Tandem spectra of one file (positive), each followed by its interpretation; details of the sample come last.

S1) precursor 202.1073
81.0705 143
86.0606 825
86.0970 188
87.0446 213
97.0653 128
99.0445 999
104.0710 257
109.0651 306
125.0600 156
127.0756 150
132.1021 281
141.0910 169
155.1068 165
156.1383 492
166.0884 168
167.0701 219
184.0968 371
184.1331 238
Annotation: Tentatively 4-(4-oxopentanoylamino)butanoic acid, CC(=O)CCC(=O)NCCCC(=O)O (C9H15NO4, [M+H]+). (p = 0.61). Retention time: 0.7 min.
Assigned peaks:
184.0968 C9H14NO3+ (loss of H2O)
167.0701 C9H11O3+ (loss of H2O + NH3)
141.0910 C8H13O2+ (loss of CH3NO2)
132.1021 C6H14NO2+ (loss of C3H2O2)
127.0756 C7H11O2+ (loss of C2H5NO2)
125.0600 C7H9O2+ (loss of C2H7NO2)
109.0651 C7H9O+ (loss of C2H7NO3)
104.0710 C4H10NO2+ (loss of C5H6O2)
99.0445 C5H7O2+
97.0653 C6H9O+
87.0446 C4H7O2+
86.0970 C5H12N+
86.0606 C4H8NO+
81.0705 C6H9+
Chance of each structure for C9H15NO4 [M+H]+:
4-(4-oxopentanoylamino)butanoic acid, CC(=O)CCC(=O)NCCCC(=O)O, p=0.61
other, p=0.39

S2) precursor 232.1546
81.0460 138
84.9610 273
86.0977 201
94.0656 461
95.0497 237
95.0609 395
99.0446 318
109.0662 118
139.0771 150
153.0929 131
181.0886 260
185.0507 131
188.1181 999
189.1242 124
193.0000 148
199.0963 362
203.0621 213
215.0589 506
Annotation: Ion formula probably C11H22NO4+. Much of the strong signal is not assigned to this ion. Retention time: 0.8 min.

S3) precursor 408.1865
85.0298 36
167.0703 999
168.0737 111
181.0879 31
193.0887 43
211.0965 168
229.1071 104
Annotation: Tentatively COc1cc(CC(O)CO)cc(OC)c1OC1OC(CO)C(O)C(O)C1O or a related isomer (C17H26O10, [M+NH4]+). (p = 0.53). Retention time: 0.8 min.
Assigned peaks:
229.1071 C11H17O5+
211.0965 C11H15O4+
167.0703 C9H11O3+
Chance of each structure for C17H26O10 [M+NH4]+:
COc1cc(CC(O)CO)cc(OC)c1OC1OC(CO)C(O)C(O)C1O, p=0.53
Todatriol glucoside, COc1cc(CC(O)COC2OC(CO)C(O)C(O)C2O)cc(O)c1OC, p=0.10
COc1cc(CC(O)COC2OC(CO)C(O)C(O)C2O)cc(OC)c1O, p=0.06
other, p=0.31

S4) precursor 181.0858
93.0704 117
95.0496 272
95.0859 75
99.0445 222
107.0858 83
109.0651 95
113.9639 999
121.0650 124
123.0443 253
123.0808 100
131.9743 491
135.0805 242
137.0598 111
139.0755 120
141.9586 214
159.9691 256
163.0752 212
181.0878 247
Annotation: Ion formula probably C10H13O3+. Retention time: 0.8 min.

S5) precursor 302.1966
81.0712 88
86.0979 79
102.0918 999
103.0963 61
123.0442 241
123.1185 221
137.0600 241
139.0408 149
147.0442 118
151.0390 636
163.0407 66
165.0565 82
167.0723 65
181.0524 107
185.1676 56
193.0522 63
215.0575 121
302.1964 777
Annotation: Tentatively CC1(C)CC(OC(=O)CCC(=O)O)CC(C)(C)N1CCO (C15H27NO5, [M+H]+). This scan alone may not settle the call. (p = 0.54). Retention time: 0.8 min.
Assigned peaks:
302.1964 precursor
151.0390 C8H7O3+
147.0442 C9H7O2+
137.0600 C8H9O2+
123.0442 C7H7O2+
102.0918 C5H12NO+
Chance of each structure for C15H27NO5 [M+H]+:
CC1(C)CC(OC(=O)CCC(=O)O)CC(C)(C)N1CCO, p=0.54
CC1(C)CC(O)CC(C)(C)N1CCOC(=O)CCC(=O)O, p=0.04
CCON1C(C)(C)CC(OC(=O)CCC(=O)O)CC1(C)C, p=0.03
CC(O)N1C(C)(C)CC(OC(=O)CCC(=O)O)CC1(C)C, p=0.03
other, p=0.36

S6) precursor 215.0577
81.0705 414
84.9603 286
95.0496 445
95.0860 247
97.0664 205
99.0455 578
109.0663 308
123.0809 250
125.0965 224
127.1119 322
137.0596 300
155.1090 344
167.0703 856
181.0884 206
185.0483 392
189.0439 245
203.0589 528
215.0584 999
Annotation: Neutral losses: CH2O to 185.0483. Low-mass fragments fit 95.0860 C7H11+, 95.0496 C6H7O+, 81.0705 C6H9+. Retention time: 0.8 min.

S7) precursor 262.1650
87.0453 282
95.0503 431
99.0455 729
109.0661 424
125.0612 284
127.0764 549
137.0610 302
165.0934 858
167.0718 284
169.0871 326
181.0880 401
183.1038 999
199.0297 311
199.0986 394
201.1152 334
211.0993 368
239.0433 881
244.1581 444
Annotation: Ion formula probably C12H24NO5+. Retention time: 0.8 min.

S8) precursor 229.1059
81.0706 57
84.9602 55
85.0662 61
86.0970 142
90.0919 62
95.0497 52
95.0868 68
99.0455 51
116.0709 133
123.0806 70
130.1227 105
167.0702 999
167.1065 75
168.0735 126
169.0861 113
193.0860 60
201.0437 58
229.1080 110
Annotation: Neutral losses: C2H4O2 to 169.0861. Low-mass fragments fit 95.0497 C6H7O+, 90.0919 C4H12NO+, 86.0970 C5H12N+, 81.0706 C6H9+. Retention time: 0.8 min.

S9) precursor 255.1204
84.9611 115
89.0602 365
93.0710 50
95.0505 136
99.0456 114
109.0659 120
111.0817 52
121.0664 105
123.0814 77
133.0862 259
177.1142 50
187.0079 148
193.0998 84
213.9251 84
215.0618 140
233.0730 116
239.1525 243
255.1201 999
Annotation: Ion formula probably C11H20NaO5+. This spectrum alone may not be enough to confirm it. Retention time: 0.8 min.

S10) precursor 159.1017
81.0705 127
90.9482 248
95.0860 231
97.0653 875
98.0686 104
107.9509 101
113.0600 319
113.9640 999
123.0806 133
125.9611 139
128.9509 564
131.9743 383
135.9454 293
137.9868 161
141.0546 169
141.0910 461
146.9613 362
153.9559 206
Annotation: Ion C8H15O3+, likely [M+H]+ of C8H14O3; structure open. Much of the strong signal is not assigned to this ion. Retention time: 0.8 min.

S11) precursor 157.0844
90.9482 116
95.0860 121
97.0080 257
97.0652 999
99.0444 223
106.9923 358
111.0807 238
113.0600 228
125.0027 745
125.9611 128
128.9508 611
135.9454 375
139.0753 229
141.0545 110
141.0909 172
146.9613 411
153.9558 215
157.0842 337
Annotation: Low-mass fragments fit 141.0909 C8H13O2+, 141.0545 C7H9O3+, 113.0600 C6H9O2+, 111.0807 C7H11O+, 99.0444 C5H7O2+, 97.0652 C6H9O+. Retention time: 0.8 min.

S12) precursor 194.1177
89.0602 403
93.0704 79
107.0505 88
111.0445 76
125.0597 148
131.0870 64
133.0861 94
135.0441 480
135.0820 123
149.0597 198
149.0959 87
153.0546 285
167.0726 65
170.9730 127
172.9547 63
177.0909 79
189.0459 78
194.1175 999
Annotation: Composition C11H16NO2+; not identified further. Retention time: 0.9 min.

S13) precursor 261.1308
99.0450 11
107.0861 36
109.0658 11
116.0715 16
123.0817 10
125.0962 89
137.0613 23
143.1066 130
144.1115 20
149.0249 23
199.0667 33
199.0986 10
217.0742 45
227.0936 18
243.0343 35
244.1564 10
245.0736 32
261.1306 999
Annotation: Ion C10H22NaO6+, likely [M+Na]+ of C10H22O6; structure open. This ion alone may not settle the call. (p = 0.78). Retention time: 0.9 min.
Assigned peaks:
261.1306 precursor
143.1066 C8H15O2+
109.0658 C7H9O+
107.0861 C8H11+
99.0450 C5H7O2+

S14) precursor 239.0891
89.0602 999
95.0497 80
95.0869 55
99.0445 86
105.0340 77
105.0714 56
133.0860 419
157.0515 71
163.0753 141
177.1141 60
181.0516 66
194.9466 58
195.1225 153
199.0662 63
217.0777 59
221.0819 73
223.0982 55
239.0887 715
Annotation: Ion C10H16NaO5+, likely [M+Na]+ of C10H16O5; structure open. This scan alone may not settle the call. (p = 0.77). Retention time: 0.9 min.
Assigned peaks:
239.0887 precursor
163.0753 C10H11O2+ (loss of H5NaO3)
133.0860 C6H13O3+
105.0340 C7H5O+
99.0445 C5H7O2+
95.0497 C6H7O+
89.0602 C4H9O2+

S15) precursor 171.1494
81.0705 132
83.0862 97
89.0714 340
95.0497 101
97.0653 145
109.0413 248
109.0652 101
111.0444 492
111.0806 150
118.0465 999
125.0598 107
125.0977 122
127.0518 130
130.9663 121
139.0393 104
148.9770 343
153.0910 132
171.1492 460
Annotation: Ion formula probably C9H19N2O+. This scan alone may not settle the call. Much of the strong signal is not assigned to this ion. Retention time: 0.9 min.

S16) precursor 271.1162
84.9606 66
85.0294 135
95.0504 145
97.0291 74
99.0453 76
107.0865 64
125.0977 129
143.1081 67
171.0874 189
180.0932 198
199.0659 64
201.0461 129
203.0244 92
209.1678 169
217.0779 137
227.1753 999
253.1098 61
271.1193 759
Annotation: Low-mass fragments fit 171.0874 C6H11N4O2+. Retention time: 0.9 min.

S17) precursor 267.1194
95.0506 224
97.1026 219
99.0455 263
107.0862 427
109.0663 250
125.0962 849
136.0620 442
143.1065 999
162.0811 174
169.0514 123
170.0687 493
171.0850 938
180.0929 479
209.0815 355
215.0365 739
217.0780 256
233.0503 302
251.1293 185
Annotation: Low-mass fragments fit 143.1065 C8H15O2+, 136.0620 C5H6N5+, 107.0862 C8H11+. Possible markers: 136.0620 (protonated adenine). Retention time: 0.9 min.

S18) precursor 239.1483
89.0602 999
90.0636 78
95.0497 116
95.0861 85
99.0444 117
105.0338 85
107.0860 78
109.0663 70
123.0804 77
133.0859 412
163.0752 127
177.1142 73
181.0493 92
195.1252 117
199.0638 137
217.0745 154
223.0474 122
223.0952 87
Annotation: Tentatively pentaethylene glycol, OCCOCCOCCOCCOCCO or a related isomer (C10H22O6, [M+H]+). (p = 0.58). Retention time: 0.9 min.
Assigned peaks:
133.0859 C6H13O3+
107.0860 C8H11+
105.0338 C7H5O+
99.0444 C5H7O2+
95.0861 C7H11+
95.0497 C6H7O+
89.0602 C4H9O2+
Chance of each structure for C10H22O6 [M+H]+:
pentaethylene glycol, OCCOCCOCCOCCOCCO, p=0.43
other, p=0.57

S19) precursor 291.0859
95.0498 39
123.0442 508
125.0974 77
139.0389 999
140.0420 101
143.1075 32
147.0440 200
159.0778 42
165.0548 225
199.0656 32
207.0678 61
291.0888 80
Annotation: [M+H]+ of C15H14O6, probably epicatechin, Oc1cc(O)c2c(c1)OC(c1ccc(O)c(O)c1)C(O)C2. (p = 0.81). Retention time: 1.0 min.
Assigned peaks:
291.0888 precursor
165.0548 C9H9O3+
147.0440 C9H7O2+
139.0389 C7H7O3+
123.0442 C7H7O2+
Chance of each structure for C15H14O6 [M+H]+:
epicatechin, Oc1cc(O)c2c(c1)OC(c1ccc(O)c(O)c1)C(O)C2, p=0.81
other, p=0.19

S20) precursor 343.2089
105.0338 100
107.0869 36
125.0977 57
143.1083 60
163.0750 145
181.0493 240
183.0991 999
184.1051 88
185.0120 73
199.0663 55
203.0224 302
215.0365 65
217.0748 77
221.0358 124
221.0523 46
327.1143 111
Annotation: Ion formula probably C16H32NaO6+. (p = 0.85). Retention time: 1.0 min.
Assigned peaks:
183.0991 C8H16NaO3+
163.0750 C10H11O2+
105.0338 C7H5O+

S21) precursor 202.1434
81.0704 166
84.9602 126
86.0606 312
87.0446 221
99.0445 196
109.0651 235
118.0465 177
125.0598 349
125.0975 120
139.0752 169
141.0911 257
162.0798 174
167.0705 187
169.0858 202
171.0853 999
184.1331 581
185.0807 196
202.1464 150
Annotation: Ion formula probably C10H20NO3+. (p = 0.76). Retention time: 1.0 min.
Assigned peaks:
184.1331 C10H18NO2+ (loss of H2O)
141.0911 C8H13O2+ (loss of C2H7NO)
139.0752 C8H11O2+ (loss of C2H9NO)
125.0598 C7H9O2+ (loss of C3H11NO)
109.0651 C7H9O+ (loss of C3H11NO2)
99.0445 C5H7O2+
87.0446 C4H7O2+
86.0606 C4H8NO+
81.0704 C6H9+

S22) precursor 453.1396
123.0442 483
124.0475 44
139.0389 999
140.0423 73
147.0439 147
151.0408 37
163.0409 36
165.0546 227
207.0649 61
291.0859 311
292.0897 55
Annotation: Tentatively Catechin 7-O-glucopyranoside, OCC1OC(Oc2cc(O)c3c(c2)OC(c2ccc(O)c(O)c2)C(O)C3)C(O)C(O)C1O or a related isomer (C21H24O11, [M+H]+). (p = 0.50). Retention time: 1.0 min.
Assigned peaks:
291.0859 C15H15O6+
207.0649 C11H11O4+
165.0546 C9H9O3+
147.0439 C9H7O2+
139.0389 C7H7O3+
123.0442 C7H7O2+
Chance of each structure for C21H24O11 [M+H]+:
Catechin 7-O-glucopyranoside, OCC1OC(Oc2cc(O)c3c(c2)OC(c2ccc(O)c(O)c2)C(O)C3)C(O)C(O)C1O, p=0.50
Catechin-5-O-glucoside, OCC1OC(Oc2cc(O)cc3c2CC(O)C(c2ccc(O)c(O)c2)O3)C(O)C(O)C1O, p=0.17
Catechin 4'-O-glucopyranoside, OCC1OC(Oc2ccc(C3Oc4cc(O)cc(O)c4CC3O)cc2O)C(O)C(O)C1O, p=0.07
Catechin 3'-glucoside, OCC1OC(Oc2cc(C3Oc4cc(O)cc(O)c4CC3O)ccc2O)C(O)C(O)C1O, p=0.05
other, p=0.21

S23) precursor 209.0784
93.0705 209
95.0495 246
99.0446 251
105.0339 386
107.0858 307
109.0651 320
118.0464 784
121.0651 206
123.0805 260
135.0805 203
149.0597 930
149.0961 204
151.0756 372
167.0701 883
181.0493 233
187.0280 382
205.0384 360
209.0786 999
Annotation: Ion formula probably C9H14NaO4+. This scan alone may not settle the call. Retention time: 1.0 min.

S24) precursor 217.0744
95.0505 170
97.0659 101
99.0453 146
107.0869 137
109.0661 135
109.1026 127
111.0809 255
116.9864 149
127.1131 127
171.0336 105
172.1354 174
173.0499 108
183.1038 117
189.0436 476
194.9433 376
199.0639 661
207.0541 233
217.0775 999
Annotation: Neutral losses: H2O to 199.0639, C2H4 to 189.0436, C2H6O to 171.0336. Low-mass fragments fit 111.0809 C7H11O+. Retention time: 1.0 min.

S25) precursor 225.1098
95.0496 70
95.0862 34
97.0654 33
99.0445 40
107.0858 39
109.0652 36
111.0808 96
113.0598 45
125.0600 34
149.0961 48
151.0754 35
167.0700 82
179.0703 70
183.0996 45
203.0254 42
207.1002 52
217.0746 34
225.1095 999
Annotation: Ion formula probably C10H18NaO4+. This scan alone may not settle the call. Retention time: 1.0 min.

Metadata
Listed for the study as a whole: Homo sapiens, environmental samples
Mass spectrometer: Orbitrap (Q-Exactive)
Preparation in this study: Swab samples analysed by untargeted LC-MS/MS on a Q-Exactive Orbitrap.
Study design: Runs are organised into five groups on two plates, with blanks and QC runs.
Material: swab
